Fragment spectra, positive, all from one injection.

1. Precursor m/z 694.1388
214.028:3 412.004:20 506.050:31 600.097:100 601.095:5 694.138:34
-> Likely formula C36H30N3O6P3 ([M+H]+, ion C36H31N3O6P3+). This scan alone may not settle the call. (p = 0.74). It comes off at 8.5 min.
Structure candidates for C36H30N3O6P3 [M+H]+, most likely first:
c1ccc(OP2(Oc3ccccc3)=NP(Oc3ccccc3)(Oc3ccccc3)=NP(Oc3ccccc3)(Oc3ccccc3)=N2)cc1 36%
not listed 64%
Peak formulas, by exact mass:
600.097 = C30H25N3O5P3+ loss of C6H6O
694.138 = C36H31N3O6P3+ (precursor)

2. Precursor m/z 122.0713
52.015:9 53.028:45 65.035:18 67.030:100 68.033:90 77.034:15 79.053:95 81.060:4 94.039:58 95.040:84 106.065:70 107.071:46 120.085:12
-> Best ion formula, uncertain: C6H8N3+. This scan alone may not settle the call. It comes off at 6.5 min.

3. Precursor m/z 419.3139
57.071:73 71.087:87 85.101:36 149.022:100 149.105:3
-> The ion is C26H43O4+. This scan alone may not settle the call. It comes off at 9.1 min.

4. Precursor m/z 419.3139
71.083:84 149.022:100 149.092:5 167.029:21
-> Likely formula C26H42O4 ([M+H]+, ion C26H43O4+). Some main peaks are unassigned, so the spectrum may be mixed. It comes off at 8.2 min.

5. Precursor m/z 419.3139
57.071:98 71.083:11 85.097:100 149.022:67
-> The ion is C26H43O4+. It comes off at 9.3 min.

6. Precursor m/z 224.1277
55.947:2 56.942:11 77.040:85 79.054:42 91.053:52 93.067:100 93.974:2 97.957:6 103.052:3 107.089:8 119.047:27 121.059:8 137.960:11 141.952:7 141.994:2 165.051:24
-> The ion is C12H18NO3+. This scan alone may not settle the call. It comes off at 6.5 min.

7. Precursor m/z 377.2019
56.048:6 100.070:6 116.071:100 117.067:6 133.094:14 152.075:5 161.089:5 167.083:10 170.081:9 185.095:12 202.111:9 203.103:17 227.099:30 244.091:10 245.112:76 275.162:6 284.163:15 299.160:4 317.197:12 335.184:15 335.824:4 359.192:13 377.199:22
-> Fragments with one fitting formula: 170.081 C8H12NO3+, 116.071 C5H10NO2+. It comes off at 6.5 min.

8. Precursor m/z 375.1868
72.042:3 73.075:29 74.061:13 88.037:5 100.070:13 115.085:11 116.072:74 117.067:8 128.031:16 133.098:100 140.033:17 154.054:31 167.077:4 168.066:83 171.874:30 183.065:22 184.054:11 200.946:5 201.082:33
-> The ion is C15H27N4O7+. This scan alone may not settle the call. It comes off at 6.5 min.

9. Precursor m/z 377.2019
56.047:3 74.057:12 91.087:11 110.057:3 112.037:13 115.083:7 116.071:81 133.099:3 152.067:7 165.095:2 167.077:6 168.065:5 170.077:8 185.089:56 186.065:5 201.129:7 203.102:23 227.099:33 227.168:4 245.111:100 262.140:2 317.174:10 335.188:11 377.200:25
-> Likely formula C15H28N4O7 ([M+H]+, ion C15H29N4O7+). (p = 0.73). It comes off at 6.5 min.
Structure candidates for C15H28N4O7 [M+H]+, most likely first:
CC(=O)N(O)CCCNC(=O)CC(O)CC(=O)NCCCN(O)C(C)=O (in silico) 17%
not listed 83%
Peak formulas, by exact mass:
116.071 = C5H10NO2+
152.067 = C3H10N3O4+
168.065 = C8H10NO3+
170.077 = C3H12N3O5+
186.065 = C10H8N3O+ loss of C5H21NO6
203.102 = C8H15N2O4+ loss of C7H14N2O3
245.111 = C10H17N2O5+ loss of C5H12N2O2
377.200 = C15H29N4O7+ (precursor)

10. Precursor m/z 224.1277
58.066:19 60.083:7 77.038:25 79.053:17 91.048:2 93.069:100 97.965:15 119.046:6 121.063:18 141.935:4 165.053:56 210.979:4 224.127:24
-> Best ion formula, uncertain: C12H18NO3+. The call may need more than this one scan. (p = 0.84). It comes off at 6.5 min.
Peak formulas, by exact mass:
58.066 = C3H8N+ loss of C9H10O3
77.038 = C6H5+ loss of C6H13NO3
79.053 = C6H7+ loss of C6H11NO3
93.069 = C7H9+ loss of C5H9NO3
224.127 = C12H18NO3+ (precursor)

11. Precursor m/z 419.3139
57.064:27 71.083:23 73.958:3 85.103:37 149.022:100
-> Likely formula C26H42O4 ([M+H]+, ion C26H43O4+). (p = 0.78). It comes off at 7.3 min.
Structure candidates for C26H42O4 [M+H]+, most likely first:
Diisononyl phthalate, CC(C)CCCCCCOC(=O)c1ccccc1C(=O)OCCCCCCC(C)C 30%
bis(4,6-dimethylheptyl) benzene-1,2-dicarboxylate, CC(C)CC(C)CCCOC(=O)c1ccccc1C(=O)OCCCC(C)CC(C)C 5%
Maxacalcitol, C=C1C(=CC=C2CCCC3(C)C2CCC3C(C)OCCC(C)(C)O)CC(O)CC1O 5%
Octyl decyl phthalate, CCCCCCCCCCOC(=O)c1ccccc1C(=O)OCCCCCCCC 3%
not listed 57%
Peak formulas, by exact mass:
149.022 = C8H5O3+

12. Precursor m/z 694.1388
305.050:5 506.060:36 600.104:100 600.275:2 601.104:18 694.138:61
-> Likely formula C36H30N3O6P3 ([M+H]+, ion C36H31N3O6P3+). (p = 0.81). It comes off at 8.3 min.
Structure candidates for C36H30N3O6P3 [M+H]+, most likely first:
c1ccc(OP2(Oc3ccccc3)=NP(Oc3ccccc3)(Oc3ccccc3)=NP(Oc3ccccc3)(Oc3ccccc3)=N2)cc1 50%
not listed 50%
Peak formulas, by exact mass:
600.104 = C35H25NO3P3+ loss of CH6N2O3
694.138 = C36H31N3O6P3+ (precursor)

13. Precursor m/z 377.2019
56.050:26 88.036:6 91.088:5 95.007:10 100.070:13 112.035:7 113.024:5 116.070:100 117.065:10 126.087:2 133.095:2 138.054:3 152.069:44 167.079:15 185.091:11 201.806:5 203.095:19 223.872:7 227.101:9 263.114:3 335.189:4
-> Likely formula C15H28N4O7 ([M+H]+, ion C15H29N4O7+). This scan alone may not settle the call. (p = 0.71). It comes off at 6.5 min.
Structure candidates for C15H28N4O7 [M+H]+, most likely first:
CC(=O)N(O)CCCNC(=O)CC(O)CC(=O)NCCCN(O)C(C)=O (in silico) 11%
not listed 89%
Peak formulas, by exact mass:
56.050 = C3H6N+
116.070 = C5H10NO2+
117.065 = C4H9N2O2+
152.069 = C8H10NO2+
185.091 = C8H13N2O3+ loss of C7H16N2O4
227.101 = C10H15N2O4+ loss of C5H14N2O3

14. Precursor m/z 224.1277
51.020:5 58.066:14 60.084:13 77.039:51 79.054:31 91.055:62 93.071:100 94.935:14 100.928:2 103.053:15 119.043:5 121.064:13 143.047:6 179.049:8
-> The ion is C12H18NO3+. This scan alone may not settle the call. (p = 0.98). It comes off at 6.5 min.
Structure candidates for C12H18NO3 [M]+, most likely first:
tyrosine betaine, C[N+](C)(C)C(Cc1ccc(O)cc1)C(=O)O 9%
C[N+](C)(C)CC(OC(=O)O)c1ccccc1 (in silico) 4%
not listed 87%
Peak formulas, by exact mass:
58.066 = C3H8N+ loss of C9H10O3
77.039 = C6H5+ loss of C6H13NO3
79.054 = C6H7+ loss of C6H11NO3
91.055 = C7H7+ loss of C5H11NO3
103.053 = C8H7+ loss of C4H11NO3
121.064 = C8H9O+ loss of C4H9NO2

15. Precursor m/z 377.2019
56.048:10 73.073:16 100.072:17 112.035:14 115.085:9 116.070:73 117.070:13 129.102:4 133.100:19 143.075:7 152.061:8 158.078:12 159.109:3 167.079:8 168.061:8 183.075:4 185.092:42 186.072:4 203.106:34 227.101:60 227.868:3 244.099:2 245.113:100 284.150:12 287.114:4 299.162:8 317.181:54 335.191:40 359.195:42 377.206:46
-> Likely formula C15H28N4O7 ([M+H]+, ion C15H29N4O7+). (p = 0.72). It comes off at 6.5 min.
Structure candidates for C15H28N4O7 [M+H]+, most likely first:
CC(=O)N(O)CCCNC(=O)CC(O)CC(=O)NCCCN(O)C(C)=O (in silico) 17%
not listed 83%
Peak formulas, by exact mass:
116.070 = C5H10NO2+
129.102 = C6H13N2O+
133.100 = C10H13+
168.061 = C3H10N3O5+
185.092 = C8H13N2O3+ loss of C7H16N2O4
203.106 = C13H15O2+ loss of C2H14N4O5
227.101 = C10H15N2O4+ loss of C5H14N2O3
245.113 = C10H17N2O5+ loss of C5H12N2O2
317.181 = C13H25N4O5+ loss of C2H4O2
335.191 = C13H27N4O6+ loss of C2H2O

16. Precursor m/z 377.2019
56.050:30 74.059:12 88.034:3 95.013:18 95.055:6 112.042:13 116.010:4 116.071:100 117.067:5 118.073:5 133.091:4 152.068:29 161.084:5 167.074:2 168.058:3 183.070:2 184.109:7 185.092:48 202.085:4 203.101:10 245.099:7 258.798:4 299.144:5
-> Best ion formula, uncertain: C15H29N4O7+. (p = 0.59). It comes off at 6.5 min.
Structure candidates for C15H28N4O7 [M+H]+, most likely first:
CC(=O)N(O)CCCNC(=O)CC(O)CC(=O)NCCCN(O)C(C)=O (in silico) 5%
CNC(O)CC1CN(CC(=O)O)CCN(CC(=O)O)CCN1CC(=O)O 5%
CC(=O)CNCCN(CCN(CCNCC(=O)O)CC(=O)O)CC(=O)O 4%
not listed 86%
Peak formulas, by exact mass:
56.050 = C3H6N+
74.059 = C3H8NO+
95.013 = C5H3O2+
185.092 = C8H13N2O3+ loss of C7H16N2O4
202.085 = C12H12NO2+ loss of C3H17N3O5
203.101 = C8H15N2O4+ loss of C7H14N2O3

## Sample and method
Instrument: 6530A Q-TOF LC/MS
Preparation in this study: Standards analysed by LC-MS/MS on an Agilent 6530A Q-TOF with collision energies of 10, 20 and 30 eV.
Run type: standard
Dataset: Schizokinen and its analogues - MS2 - molecular networking
Keywords: Schizokinen derivatives MS2
Accession: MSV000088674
